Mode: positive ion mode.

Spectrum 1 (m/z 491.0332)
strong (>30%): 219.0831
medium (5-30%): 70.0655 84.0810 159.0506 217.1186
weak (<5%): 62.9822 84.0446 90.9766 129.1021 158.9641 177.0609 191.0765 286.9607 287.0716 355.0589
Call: Fragments with one fitting formula: 84.0810 C5H10N+, 70.0655 C4H8N+. RT = 1.1 min

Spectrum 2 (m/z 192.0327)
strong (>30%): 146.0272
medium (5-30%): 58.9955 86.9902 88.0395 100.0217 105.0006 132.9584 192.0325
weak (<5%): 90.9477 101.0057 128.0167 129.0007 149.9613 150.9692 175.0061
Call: Tentatively 2-methyl-1,3-thiazolidine-2,4-dicarboxylic acid, CC1(C(=O)O)NC(C(=O)O)CS1 (C6H9NO4S, [M+H]+). Confidence 0.50. RT = 1.4 min.
Candidates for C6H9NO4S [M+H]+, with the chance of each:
  0.50 2-methyl-1,3-thiazolidine-2,4-dicarboxylic acid, CC1(C(=O)O)NC(C(=O)O)CS1
  0.08 2-(carboxymethyl)-1,3-thiazolidine-4-carboxylic acid, O=C(O)CC1NC(C(=O)O)CS1
  0.05 2-methyl-1,3-thiazolidine-2,5-dicarboxylic acid, CC1(C(=O)O)NCC(C(=O)O)S1
  0.04 thiomorpholine-3,5-dicarboxylic acid, O=C(O)C1CSCC(C(=O)O)N1
  0.33 something else
Peak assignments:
  58.9955 = C2H3S+
  86.9902 = C3H3OS+
  88.0395 = C3H6NO2+
  100.0217 = C4H6NS+ (loss of C2H4O4)
  105.0006 = C3H5O2S+ (loss of C3H5NO2)
  132.9584 = C3HO4S+ (loss of C3H9N)
  146.0272 = C5H8NO2S+ (loss of CH2O2)
  192.0325 = C6H10NO4S+ precursor

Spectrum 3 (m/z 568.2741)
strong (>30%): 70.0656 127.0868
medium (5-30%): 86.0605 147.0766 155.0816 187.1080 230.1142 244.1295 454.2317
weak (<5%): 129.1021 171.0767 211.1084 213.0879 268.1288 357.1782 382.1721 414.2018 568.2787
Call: Ion C24H38N7O9+, likely [M+H]+ of C24H37N7O9; structure open. A better scan would help confirm this. Confidence 0.85. RT = 1.5 min.
Candidates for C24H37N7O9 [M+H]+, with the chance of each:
  0.14 CC(NC(=O)C1CCCN1C(=O)CNC(=O)C1CC(O)CN1C(=O)C1CCCN1C(=O)CN)C(=O)NCC(=O)O (in silico)
  0.86 something else
Peak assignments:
  70.0656 = C4H8N+
  86.0605 = C4H8NO+
  127.0868 = C6H11N2O+
  147.0766 = C5H11N2O3+
  155.0816 = C7H11N2O2+
  171.0767 = C7H11N2O3+
  187.1080 = C8H15N2O3+
  244.1295 = C10H18N3O4+
  268.1288 = C12H18N3O4+
  568.2787 = C24H38N7O9+ precursor

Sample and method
Source given for the study: 818|Bacteroides thetaiotaomicron
Mass spectrometer: Q Exactive
Medium: PSB
Extract: C18 SPE, methanol-water (1:1)
Method: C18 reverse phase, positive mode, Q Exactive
Time: 0 h
Treatment: Onions extract
Dataset: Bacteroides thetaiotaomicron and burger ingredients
